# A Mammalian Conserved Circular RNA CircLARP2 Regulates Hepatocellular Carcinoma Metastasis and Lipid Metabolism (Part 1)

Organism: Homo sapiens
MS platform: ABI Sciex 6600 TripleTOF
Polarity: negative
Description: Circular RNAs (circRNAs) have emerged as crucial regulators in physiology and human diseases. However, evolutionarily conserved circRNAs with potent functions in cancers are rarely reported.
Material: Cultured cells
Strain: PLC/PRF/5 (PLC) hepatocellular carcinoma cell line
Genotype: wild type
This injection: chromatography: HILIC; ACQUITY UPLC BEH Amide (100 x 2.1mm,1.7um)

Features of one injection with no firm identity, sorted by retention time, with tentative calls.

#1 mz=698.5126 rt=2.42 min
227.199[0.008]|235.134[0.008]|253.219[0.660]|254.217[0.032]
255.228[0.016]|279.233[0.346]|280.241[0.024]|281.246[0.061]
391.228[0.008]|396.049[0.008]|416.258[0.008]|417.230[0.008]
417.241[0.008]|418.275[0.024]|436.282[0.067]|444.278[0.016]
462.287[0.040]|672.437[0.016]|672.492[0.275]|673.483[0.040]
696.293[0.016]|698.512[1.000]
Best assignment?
C39H73NO7P-; most likely C39H74NO7P as [M-H]-. No structure assigned.
Peaks: m/z 698.512 C39H73NO7P- precursor | m/z 672.492 C37H71NO7P- | m/z 436.282 C21H43NO6P- | m/z 281.246 C18H33O2- | m/z 279.233 C18H31O2- | m/z 253.219 C16H29O2-

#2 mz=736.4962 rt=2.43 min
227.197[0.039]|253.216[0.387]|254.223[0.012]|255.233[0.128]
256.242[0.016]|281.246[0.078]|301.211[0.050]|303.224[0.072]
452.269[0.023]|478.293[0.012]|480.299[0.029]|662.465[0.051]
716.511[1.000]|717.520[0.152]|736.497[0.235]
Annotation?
Composition C41H71NO8P-; not identified further. This scan alone may not settle the call. Much of the strong signal is not assigned to this ion.

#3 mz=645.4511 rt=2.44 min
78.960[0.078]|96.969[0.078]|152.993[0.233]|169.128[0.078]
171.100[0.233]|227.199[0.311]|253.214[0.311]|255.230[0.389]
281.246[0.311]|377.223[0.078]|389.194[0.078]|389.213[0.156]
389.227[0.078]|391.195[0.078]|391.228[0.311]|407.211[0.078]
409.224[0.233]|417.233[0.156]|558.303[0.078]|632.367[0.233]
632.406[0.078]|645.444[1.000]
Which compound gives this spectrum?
Composition C35H66O8P-; not identified further.

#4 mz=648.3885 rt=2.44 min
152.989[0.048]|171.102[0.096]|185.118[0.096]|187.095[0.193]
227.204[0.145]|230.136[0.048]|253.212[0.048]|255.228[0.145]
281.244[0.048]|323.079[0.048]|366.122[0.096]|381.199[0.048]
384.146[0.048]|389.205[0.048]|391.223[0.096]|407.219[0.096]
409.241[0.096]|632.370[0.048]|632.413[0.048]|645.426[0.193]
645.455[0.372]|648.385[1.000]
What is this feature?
Ion formula probably C32H59NO10P-.

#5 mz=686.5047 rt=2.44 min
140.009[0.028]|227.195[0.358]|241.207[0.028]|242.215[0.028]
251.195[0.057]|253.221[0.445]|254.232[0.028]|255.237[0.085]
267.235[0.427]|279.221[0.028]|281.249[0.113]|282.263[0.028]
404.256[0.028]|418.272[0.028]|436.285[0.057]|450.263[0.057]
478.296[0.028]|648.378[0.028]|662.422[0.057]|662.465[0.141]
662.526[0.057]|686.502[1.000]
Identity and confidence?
Ion formula probably C38H71NO7P-. What was isolated is the M+2 isotope of that ion.

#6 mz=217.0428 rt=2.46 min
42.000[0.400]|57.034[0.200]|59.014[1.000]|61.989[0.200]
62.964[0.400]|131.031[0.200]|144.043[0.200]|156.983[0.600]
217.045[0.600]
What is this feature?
Fragments with one fitting formula: 59.014 C2H3O2-. The spectrum may be mixed.

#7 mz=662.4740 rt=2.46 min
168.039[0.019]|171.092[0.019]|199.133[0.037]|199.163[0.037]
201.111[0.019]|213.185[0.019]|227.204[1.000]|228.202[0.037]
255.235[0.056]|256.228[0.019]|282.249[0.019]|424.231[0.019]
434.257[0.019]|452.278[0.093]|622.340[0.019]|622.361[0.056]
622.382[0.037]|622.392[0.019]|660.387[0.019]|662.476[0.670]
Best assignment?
Ion formula probably C35H69NO8P-. This scan alone may not settle the call.

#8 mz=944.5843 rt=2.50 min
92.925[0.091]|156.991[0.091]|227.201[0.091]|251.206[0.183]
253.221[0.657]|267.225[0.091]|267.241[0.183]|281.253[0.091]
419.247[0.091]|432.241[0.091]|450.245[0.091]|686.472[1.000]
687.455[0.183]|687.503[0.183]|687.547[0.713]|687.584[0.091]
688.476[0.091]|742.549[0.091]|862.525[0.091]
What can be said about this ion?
Ion formula probably C47H86F3NO12P-. This ion alone may not settle the call.
Peaks: m/z 227.201 C14H27O2-

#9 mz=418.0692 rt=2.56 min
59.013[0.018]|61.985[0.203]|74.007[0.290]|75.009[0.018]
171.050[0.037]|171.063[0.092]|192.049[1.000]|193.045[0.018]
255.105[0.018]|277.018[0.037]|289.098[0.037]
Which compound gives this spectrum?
Ranked ion formulas (unconfirmed): C16H15F3N3O5S- (score 0.38, explains 83%).

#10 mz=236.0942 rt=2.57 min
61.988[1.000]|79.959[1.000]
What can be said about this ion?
Ion formula probably C12H14NO4-. This scan alone may not settle the call.

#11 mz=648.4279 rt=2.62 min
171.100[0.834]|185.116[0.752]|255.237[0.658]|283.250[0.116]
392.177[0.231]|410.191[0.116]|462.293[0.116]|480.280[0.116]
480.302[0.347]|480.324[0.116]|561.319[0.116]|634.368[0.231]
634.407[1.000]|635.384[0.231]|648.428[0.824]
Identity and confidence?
Ion formula probably C33H63NO9P-. This scan alone may not settle the call. Much of the strong signal is not assigned to this ion.

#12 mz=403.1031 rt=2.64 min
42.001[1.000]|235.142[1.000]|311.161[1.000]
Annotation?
Ion formula probably C20H19O9-. This ion alone may not settle the call. Much of the strong signal is not assigned to this ion. The spectrum may be mixed.

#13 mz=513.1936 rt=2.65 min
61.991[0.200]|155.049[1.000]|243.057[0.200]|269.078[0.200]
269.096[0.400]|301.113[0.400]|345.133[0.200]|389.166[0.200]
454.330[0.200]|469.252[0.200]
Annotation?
Not annotated. The spectrum may be mixed.

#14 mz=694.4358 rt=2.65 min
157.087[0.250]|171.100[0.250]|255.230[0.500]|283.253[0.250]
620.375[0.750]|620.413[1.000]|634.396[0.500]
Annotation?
Ion formula probably C34H65NO11P-. This ion alone may not settle the call. The spectrum may be mixed.

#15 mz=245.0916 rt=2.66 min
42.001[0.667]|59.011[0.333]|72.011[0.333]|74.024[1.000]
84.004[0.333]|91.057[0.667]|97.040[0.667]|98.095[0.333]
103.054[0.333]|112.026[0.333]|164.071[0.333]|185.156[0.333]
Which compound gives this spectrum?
Ion formula probably C13H13N2O3-. This scan alone may not settle the call. Much of the strong signal is not assigned to this ion.

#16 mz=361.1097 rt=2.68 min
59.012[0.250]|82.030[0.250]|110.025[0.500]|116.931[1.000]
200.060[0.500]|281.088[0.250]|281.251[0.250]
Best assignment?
Fragments with one fitting formula: 110.025 C5H4NO2-, 82.030 C4H4NO-. The spectrum may be mixed.

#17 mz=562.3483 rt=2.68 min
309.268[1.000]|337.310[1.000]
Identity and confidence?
A weak lead: PC 20:1, C28H54NO8P, [M-H]-. This ion alone may not settle the call. The spectrum may be mixed.
Peaks: m/z 337.310 C22H41O2-

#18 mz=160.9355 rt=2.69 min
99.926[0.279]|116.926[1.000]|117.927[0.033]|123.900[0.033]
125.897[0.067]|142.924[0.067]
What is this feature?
Likely inorganic or metal-containing ion. The spectrum may be mixed.

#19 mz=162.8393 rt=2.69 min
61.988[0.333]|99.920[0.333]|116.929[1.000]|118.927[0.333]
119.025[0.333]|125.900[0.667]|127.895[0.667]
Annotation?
Likely inorganic or metal-containing ion. The spectrum may be mixed.

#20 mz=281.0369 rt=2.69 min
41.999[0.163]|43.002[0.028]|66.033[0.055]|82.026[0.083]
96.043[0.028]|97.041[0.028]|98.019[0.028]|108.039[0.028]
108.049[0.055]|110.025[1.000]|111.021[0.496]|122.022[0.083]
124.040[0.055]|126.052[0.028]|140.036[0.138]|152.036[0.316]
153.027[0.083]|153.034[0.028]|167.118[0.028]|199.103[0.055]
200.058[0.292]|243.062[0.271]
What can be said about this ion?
Ranked ion formulas (unconfirmed): C8H14N2O5PS- (score 0.11, explains 73%). Fragments with one fitting formula: 140.036 C6H6NO3-, 110.025 C5H4NO2-.

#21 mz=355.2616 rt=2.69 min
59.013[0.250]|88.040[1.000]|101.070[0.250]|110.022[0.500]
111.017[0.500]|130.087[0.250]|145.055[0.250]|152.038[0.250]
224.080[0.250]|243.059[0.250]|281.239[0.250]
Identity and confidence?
Fragments with one fitting formula: 88.040 C3H6NO2-, 59.013 C2H3O2-.

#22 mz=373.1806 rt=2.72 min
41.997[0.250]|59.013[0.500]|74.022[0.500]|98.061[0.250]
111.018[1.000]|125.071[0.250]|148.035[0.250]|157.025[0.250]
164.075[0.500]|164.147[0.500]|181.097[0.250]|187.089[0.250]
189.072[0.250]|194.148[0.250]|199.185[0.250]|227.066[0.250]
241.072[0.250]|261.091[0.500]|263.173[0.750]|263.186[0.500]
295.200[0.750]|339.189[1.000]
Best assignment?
Ranked ion formulas (unconfirmed): C17H29N2O5S- (score 0.09, explains 54%). Fragments with one fitting formula: 59.013 C2H3O2-.
